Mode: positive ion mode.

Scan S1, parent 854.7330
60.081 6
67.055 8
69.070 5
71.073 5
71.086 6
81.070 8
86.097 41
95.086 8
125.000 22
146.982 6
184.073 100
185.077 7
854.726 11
By mass alone: 95.086 C7H11+, 86.097 C5H12N+, 81.070 C6H9+, 71.086 C5H11+, 67.055 C5H7+, 60.081 C3H10N+. Formula: undetermined. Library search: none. RT = 4.8 min

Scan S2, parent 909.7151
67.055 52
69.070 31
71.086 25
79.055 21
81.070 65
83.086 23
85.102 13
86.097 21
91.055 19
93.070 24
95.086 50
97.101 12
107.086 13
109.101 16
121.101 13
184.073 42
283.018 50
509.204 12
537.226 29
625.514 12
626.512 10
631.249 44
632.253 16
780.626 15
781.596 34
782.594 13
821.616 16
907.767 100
By mass alone: 121.101 C9H13+, 109.101 C8H13+, 107.086 C8H11+, 97.101 C7H13+, 95.086 C7H11+, 93.070 C7H9+, 91.055 C7H7+, 86.097 C5H12N+, 85.102 C6H13+, 83.086 C6H11+, 81.070 C6H9+, 79.055 C6H7+, 71.086 C5H11+, 69.070 C5H9+, 67.055 C5H7+. Formula: undetermined. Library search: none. RT = 4.9 min

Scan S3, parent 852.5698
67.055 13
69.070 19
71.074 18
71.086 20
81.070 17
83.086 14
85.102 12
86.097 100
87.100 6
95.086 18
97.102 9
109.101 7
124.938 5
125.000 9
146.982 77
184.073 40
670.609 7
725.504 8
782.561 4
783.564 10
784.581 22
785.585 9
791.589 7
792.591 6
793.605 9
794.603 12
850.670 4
By mass alone: 109.101 C8H13+, 97.102 C7H13+, 95.086 C7H11+, 86.097 C5H12N+, 85.102 C6H13+, 83.086 C6H11+, 81.070 C6H9+, 71.086 C5H11+, 69.070 C5H9+, 67.055 C5H7+. Formula: undetermined. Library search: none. RT = 5.6 min

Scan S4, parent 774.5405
60.081 6 C3H10N+
86.097 32 C5H12N+
125.000 21
184.073 100
185.077 5
Tentative composition C43H78NNaO7P+. Another ion of the same compound would help confirm this. RT = 5.6 min

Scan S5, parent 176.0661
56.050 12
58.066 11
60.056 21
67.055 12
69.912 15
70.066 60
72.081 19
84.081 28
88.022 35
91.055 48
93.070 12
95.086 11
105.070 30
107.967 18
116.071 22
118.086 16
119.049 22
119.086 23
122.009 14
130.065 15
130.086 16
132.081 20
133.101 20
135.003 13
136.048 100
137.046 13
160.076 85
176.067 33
By mass alone: 105.070 C8H9+. Formula: undetermined. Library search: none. RT = 5.7 min

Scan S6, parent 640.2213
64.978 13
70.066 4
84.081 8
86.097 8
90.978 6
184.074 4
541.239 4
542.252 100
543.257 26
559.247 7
By mass alone: 86.097 C5H12N+, 84.081 C5H10N+. Formula: undetermined. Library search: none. RT = 5.7 min

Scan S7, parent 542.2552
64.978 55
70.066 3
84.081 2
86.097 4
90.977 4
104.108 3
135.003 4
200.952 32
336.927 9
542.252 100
By mass alone: 104.108 C5H14NO+, 86.097 C5H12N+, 70.066 C4H8N+. Formula: undetermined. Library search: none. RT = 5.7 min

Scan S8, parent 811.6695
60.081 6 C3H10N+
71.074 4
86.097 34 C5H12N+
125.000 21 C2H6O4P+
146.982 6
184.073 100 C5H15NO4P+
207.998 7
Probably SM 42:3;O2, C47H91N2O6P, as [M+H]+. RT = 5.7 min

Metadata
Sample origin: Mus musculus
Mass spectrometer: Q Exactive Plus
This injection: treatment: carnitine; material: large intestine tissue; intestine segment position: B; health: acute Chagas disease (T. cruzi infected); time: 10 days of treatment
Title: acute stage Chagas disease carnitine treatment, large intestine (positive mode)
